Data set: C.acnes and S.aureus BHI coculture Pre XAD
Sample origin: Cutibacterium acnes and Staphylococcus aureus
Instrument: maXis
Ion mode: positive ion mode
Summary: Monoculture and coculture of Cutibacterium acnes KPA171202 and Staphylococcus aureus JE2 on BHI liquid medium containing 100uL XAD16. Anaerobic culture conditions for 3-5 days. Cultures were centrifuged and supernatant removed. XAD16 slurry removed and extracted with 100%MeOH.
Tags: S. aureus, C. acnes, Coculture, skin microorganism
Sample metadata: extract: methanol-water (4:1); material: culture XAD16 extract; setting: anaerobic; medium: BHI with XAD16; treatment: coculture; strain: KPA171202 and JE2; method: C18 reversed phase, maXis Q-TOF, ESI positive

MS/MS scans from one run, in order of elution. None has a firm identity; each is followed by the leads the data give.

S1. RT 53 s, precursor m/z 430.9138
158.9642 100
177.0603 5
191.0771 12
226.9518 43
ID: Probably not a sample metabolite as such: salt cluster ion, C6O6F9Na4+.

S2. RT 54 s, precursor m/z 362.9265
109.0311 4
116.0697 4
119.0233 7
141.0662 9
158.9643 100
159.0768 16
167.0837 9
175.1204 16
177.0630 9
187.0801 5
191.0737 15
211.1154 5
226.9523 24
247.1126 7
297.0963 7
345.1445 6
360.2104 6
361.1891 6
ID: Probably not a sample metabolite as such: salt cluster ion, C5HO6F6Na4+. A better scan would help confirm this.

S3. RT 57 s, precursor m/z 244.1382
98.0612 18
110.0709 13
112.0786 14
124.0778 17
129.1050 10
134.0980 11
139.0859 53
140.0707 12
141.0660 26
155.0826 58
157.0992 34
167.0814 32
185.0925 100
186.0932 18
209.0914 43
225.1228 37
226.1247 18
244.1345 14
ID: Fragments with one fitting formula: 110.0709 C5H8N3+.

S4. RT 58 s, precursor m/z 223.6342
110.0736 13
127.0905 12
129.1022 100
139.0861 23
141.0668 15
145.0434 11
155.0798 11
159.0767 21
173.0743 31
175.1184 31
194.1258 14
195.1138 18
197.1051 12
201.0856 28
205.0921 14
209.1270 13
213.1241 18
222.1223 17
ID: No confident match or formula.

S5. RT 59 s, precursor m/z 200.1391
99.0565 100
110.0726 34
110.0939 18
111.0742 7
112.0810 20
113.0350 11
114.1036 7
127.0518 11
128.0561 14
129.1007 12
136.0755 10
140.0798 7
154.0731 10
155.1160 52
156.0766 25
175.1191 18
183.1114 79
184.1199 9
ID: Best ion formula, uncertain: C9H18N3O2+. A better scan would help confirm this.

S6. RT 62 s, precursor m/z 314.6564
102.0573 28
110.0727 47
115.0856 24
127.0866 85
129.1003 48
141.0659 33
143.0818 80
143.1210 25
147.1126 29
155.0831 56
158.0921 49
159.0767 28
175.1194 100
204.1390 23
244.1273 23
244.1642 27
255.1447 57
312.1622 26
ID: No annotation.

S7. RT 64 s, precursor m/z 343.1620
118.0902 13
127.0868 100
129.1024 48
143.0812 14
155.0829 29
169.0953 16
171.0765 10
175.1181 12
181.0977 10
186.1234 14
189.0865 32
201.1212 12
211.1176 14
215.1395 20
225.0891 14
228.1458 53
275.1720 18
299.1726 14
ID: Mass differences fit CO2 to 299.1726. Fragments with one fitting formula: 171.0765 C7H11N2O3+, 143.0812 C6H11N2O2+, 129.1024 C6H13N2O+, 127.0868 C6H11N2O+.

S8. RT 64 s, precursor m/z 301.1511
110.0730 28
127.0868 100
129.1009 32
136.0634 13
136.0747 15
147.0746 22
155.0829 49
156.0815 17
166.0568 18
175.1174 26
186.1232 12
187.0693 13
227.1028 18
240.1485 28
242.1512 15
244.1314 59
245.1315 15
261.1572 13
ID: The ion is C12H21N4O5+. A better scan would help confirm this.

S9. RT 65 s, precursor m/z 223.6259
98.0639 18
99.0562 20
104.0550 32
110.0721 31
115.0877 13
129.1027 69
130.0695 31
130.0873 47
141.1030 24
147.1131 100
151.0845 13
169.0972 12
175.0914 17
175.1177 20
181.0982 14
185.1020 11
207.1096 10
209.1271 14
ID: Unknown.

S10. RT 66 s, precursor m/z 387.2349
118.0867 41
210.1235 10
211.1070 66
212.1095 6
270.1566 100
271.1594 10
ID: Fragments with one fitting formula: 118.0867 C5H12NO2+.

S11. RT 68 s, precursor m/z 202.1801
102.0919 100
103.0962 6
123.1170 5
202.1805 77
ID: Likely 4-Hydroxy-1-(2-hydroxyethyl)-2,2,6,6-tetramethylpiperidine, CC1(C)CC(O)CC(C)(C)N1CCO (C11H23NO2, [M+H]+). Class: Piperidines.
Peaks: 102.0919: C5H12NO+; 123.1170: C9H15+ loss of C2H9NO2; 202.1805: C11H24NO2+ (precursor)
Candidates for C11H23NO2 [M+H]+, with the chance of each: 4-Hydroxy-1-(2-hydroxyethyl)-2,2,6,6-tetramethylpiperidine, CC1(C)CC(O)CC(C)(C)N1CCO (71%); 1-(2-hydroxyethyl)-2,2,5,6-tetramethylpiperidin-4-ol, CC1C(O)CC(C)(C)N(CCO)C1C (3%); other (26%)

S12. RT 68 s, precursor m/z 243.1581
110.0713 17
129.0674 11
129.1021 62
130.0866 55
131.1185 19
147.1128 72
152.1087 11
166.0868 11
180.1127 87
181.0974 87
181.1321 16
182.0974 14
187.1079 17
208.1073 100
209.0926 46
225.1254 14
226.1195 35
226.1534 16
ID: Fragments with one fitting formula: 110.0713 C5H8N3+.

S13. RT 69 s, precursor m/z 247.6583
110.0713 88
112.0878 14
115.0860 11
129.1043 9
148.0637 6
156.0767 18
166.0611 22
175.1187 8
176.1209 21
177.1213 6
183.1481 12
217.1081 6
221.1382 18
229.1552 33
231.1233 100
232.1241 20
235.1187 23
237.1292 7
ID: Unknown.

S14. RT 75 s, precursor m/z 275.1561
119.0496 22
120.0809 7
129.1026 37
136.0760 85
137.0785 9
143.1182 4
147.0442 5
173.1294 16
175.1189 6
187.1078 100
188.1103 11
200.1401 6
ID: Fragments with one fitting formula: 120.0809 C8H10N+.

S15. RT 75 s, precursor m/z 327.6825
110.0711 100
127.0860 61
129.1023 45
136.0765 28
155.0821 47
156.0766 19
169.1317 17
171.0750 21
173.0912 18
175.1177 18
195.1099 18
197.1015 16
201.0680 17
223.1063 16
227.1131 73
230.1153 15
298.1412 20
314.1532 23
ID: Fragments with one fitting formula: 110.0711 C5H8N3+.

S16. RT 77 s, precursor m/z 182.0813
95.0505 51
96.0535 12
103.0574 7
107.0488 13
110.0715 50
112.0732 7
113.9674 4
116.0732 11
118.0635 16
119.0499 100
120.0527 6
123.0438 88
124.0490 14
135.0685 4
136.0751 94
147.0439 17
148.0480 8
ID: Best ion formula, uncertain: C9H12NO3+. The call may need more than this one scan.
Peaks: 107.0488: C7H7O+ loss of C2H5NO2; 119.0499: C8H7O+ loss of CH5NO2; 123.0438: C7H7O2+ loss of C2H5NO; 136.0751: C8H10NO+ loss of CH2O2; 147.0439: C9H7O2+ loss of H2O + NH3
Candidates for C9H11NO3 [M+H]+, with the chance of each: Tyrosine, NC(Cc1ccc(O)cc1)C(=O)O (51%); other (49%)

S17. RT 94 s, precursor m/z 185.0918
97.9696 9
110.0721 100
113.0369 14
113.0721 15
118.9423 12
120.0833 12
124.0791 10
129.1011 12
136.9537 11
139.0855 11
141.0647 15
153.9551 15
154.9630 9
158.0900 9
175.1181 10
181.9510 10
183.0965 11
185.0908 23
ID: Best ion formula, uncertain: C8H13N2O3+.

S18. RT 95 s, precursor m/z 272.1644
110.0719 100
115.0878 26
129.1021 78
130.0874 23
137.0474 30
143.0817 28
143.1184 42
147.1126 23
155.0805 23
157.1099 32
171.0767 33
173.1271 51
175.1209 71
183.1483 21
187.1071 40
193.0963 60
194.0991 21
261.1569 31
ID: Best ion formula, uncertain: C17H22NO2+. The call may need more than this one scan. Much of the strong signal is not assigned to this ion.

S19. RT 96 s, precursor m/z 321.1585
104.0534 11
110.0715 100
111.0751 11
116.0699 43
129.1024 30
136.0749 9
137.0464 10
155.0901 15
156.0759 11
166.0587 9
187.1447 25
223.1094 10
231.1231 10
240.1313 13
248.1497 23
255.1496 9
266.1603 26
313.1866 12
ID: Fragments with one fitting formula: 129.1024 C6H13N2O+, 116.0699 C5H10NO2+.

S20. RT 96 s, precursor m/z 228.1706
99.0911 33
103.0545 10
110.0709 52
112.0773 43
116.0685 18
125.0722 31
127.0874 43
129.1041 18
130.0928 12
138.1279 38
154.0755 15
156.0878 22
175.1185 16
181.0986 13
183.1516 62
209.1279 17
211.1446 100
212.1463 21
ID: Best ion formula, uncertain: C11H22N3O2+. The call may need more than this one scan.

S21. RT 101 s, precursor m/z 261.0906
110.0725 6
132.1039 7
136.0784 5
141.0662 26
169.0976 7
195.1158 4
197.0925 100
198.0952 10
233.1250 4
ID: C10H17N2O4S+; most likely C10H16N2O4S as [M+H]+. No structure assigned.
Peaks: 136.0784: C5H14NOS+; 141.0662: C6H9N2O2+; 169.0976: C8H13N2O2+ loss of C2H4O2S; 197.0925: C9H13N2O3+ loss of CH4OS

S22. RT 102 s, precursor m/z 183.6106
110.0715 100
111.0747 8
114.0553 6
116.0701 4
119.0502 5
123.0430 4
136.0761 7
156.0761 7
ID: Unassigned.

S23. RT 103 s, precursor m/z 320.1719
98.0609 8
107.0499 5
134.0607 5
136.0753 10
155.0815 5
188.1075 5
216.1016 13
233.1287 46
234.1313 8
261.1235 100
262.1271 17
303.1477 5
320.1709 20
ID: [M+H]+ of C15H21N5O3; a weak lead is N=C(N)NCCCC1NC(=O)C(Cc2ccc(O)cc2)NC1=O or something close to it.
Peaks: 98.0609: C5H8NO+; 107.0499: C7H7O+; 134.0607: C8H8NO+; 136.0753: C8H10NO+; 155.0815: C7H11N2O2+; 188.1075: C12H14NO+; 216.1016: C13H14NO2+; 233.1287: C13H17N2O2+ loss of C2H5N3O; 261.1235: C14H17N2O3+ loss of CH5N3; 320.1709: C15H22N5O3+ (precursor)
Candidates for C15H21N5O3 [M+H]+, with the chance of each: N=C(N)NCCCC1NC(=O)C(Cc2ccc(O)cc2)NC1=O (67%); other (33%)

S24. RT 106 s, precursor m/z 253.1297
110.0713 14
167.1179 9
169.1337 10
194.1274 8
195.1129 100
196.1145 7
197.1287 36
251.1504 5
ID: [M+H]+ of C11H16N4O3; a weak lead is Pro-His, O=C(O)C(Cc1cnc[nH]1)NC(=O)C1CCCN1 or something close to it. Class: Carboxylic acids and derivatives.
Peaks: 110.0713: C5H8N3+; 167.1179: C9H15N2O+ loss of C2H2N2O2; 169.1337: C9H17N2O+ loss of C2N2O2; 195.1129: C10H15N2O2+ loss of CH2N2O; 197.1287: C10H17N2O2+ loss of CN2O
Candidates for C11H16N4O3 [M+H]+, with the chance of each: Pro-His, O=C(O)C(Cc1cnc[nH]1)NC(=O)C1CCCN1 (39%); Histidylproline, NC(Cc1c[nH]cn1)C(=O)N1CCCC1C(=O)O (6%); other (55%)

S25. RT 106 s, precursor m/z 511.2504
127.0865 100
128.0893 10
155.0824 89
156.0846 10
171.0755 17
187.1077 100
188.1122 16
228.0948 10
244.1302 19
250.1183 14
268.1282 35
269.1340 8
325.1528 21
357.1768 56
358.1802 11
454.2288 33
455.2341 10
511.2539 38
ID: [M+H]+ of C22H34N6O8; a weak lead is CC(NC(=O)C1CCCN1C(=O)CNC(=O)C1CC(O)CN1C(=O)C1CCCN1C(=O)CN)C(=O)O or something close to it.
Peaks: 127.0865: C6H11N2O+; 155.0824: C7H11N2O2+; 171.0755: C5H9N5O2+•; 187.1077: C8H15N2O3+; 244.1302: C10H18N3O4+; 250.1183: C12H16N3O3+; 325.1528: C16H23NO6+•; 357.1768: C15H25N4O6+; 454.2288: C20H32N5O7+ loss of C2H3NO; 511.2539: C22H35N6O8+ (precursor)
Candidates for C22H34N6O8 [M+H]+, with the chance of each: CC(NC(=O)C1CCCN1C(=O)CNC(=O)C1CC(O)CN1C(=O)C1CCCN1C(=O)CN)C(=O)O (57%); other (43%)
